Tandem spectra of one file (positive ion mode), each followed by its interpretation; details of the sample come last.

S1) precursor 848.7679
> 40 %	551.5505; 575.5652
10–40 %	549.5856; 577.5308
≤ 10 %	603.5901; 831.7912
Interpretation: Ion formula C53H102NO6+; adduct and structure open. Likely class: Glycerolipids. A better scan would help confirm this. It comes off at 1671 s.

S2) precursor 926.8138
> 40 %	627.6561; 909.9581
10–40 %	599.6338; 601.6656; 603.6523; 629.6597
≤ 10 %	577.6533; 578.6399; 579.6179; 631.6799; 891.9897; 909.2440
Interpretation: Tentative composition C59H108NO6+. A better scan would help confirm this. It comes off at 1671 s.

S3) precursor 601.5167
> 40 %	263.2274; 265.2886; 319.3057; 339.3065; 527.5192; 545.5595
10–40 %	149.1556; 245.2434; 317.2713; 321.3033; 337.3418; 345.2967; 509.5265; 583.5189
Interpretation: Tentative composition C39H69O4+. A better scan would help confirm this. It comes off at 1675 s.

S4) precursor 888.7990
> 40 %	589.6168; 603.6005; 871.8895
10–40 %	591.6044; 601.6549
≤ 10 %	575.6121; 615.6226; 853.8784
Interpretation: Tentative composition C56H106NO6+. Likely class: Glycerolipids. It comes off at 1678 s.
Peaks:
- 591.6044 = C40H79O2+

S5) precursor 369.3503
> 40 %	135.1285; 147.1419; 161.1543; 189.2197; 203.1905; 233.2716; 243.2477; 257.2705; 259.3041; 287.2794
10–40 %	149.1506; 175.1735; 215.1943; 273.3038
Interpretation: Tentative composition C27H45+. A better scan would help confirm this. Much of the strong signal is not assigned to this ion. It comes off at 1679 s.

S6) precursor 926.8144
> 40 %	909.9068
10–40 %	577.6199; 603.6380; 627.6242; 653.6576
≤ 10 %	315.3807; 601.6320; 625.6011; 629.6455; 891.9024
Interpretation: Tentative composition C59H108NO6+. A better scan would help confirm this. It comes off at 1679 s.

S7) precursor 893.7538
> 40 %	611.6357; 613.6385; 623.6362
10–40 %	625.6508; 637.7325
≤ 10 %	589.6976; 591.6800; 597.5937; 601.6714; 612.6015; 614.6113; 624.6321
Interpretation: Ion formula C56H102NaO6+; adduct and structure open. A better scan would help confirm this. It comes off at 1684 s.

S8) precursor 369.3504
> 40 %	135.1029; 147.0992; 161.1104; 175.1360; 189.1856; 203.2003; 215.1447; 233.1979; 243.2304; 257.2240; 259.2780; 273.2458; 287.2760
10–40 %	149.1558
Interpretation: Tentative composition C27H45+. A better scan would help confirm this. Much of the strong signal is not assigned to this ion. It comes off at 1688 s.

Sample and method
Organism or sample type: Homo sapiens
Acquired on: LTQ Velos ETD
Sample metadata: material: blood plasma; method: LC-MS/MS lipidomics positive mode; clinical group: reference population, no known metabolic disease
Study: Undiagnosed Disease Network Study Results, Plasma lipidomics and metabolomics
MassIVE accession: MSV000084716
